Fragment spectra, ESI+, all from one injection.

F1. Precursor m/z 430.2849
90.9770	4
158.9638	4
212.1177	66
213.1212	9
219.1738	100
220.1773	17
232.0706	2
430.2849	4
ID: Ion formula probably C28H36N3O+. Eluted at 58 s.
Ranked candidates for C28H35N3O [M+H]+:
CC(C)(C)c1cc(CNC(=Nc2ccccc2)Nc2ccccc2)cc(C(C)(C)C)c1O (in silico): 13%
something else: 87%
Peaks:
212.1177 C13H14N3+
219.1738 C15H23O+
430.2849 C28H36N3O+ (precursor)

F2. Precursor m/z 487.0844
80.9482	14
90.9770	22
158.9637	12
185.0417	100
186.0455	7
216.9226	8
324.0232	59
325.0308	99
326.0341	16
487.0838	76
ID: [M+Na]+ of C21H20O12; probably Hyperoside, O=c1c(OC2OC(CO)C(O)C(O)C2O)c(-c2ccc(O)c(O)c2)oc2cc(O)cc(O)c12 or a near isomer. Eluted at 56 s.

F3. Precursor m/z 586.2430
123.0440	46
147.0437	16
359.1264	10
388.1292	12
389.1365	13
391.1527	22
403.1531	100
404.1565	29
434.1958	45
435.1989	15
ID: C34H36NO8+; most likely C34H35NO8 as [M+H]+. No structure assigned. Eluted at 59 s.

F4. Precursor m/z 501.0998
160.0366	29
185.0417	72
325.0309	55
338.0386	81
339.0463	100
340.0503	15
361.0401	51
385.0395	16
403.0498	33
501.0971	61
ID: No confident match or formula. Eluted at 59 s.

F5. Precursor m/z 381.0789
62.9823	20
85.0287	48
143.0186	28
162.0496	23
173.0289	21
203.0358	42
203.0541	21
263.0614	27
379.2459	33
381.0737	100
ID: Low-mass fragments fit 85.0287 C4H5O2+. Eluted at 60 s.

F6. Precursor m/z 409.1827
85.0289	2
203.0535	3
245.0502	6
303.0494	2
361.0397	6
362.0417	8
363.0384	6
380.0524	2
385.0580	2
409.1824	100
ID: Low-mass fragments fit 85.0289 C4H5O2+. Eluted at 59 s.

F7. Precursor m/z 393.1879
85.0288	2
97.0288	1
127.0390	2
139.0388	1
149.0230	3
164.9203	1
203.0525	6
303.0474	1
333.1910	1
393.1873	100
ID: Ion formula probably C19H30NaO7+. Eluted at 59 s.
Peaks:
85.0288 C4H5O2+
97.0288 C5H5O2+
127.0390 C6H7O3+
139.0388 C7H7O3+
149.0230 C8H5O3+
203.0525 C6H12NaO6+
333.1910 C16H29O7+ loss of C3HNa
393.1873 C19H30NaO7+ (precursor)

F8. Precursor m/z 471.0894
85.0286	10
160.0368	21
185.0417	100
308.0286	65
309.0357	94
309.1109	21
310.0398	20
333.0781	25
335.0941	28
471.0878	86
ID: [M+Na]+ of C21H20O11; probably Kaempferol-3-O-glucoside, O=c1c(OC2OC(CO)C(O)C(O)C2O)c(-c2ccc(O)cc2)oc2cc(O)cc(O)c12 or a near isomer. Class: Flavonoids. Eluted at 59 s.
Ranked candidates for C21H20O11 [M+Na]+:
Kaempferol-3-O-glucoside, O=c1c(OC2OC(CO)C(O)C(O)C2O)c(-c2ccc(O)cc2)oc2cc(O)cc(O)c12: 77%
something else: 23%
Peaks:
85.0286 C4H5O2+
185.0417 C6H10NaO5+
308.0286 C15H9NaO6+•
309.1109 C17H18NaO4+
471.0878 C21H20NaO11+ (precursor)

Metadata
Sample origin: Nelumbo nucifera
MS platform: Q Exactive
Study design: Lotus leaf (Nelumbinis Folium) was analysed by LC-MS/MS for a GNPS molecular networking workshop.
Sample: method: Q Exactive; material: leaf
Data set: Workshop molecular network
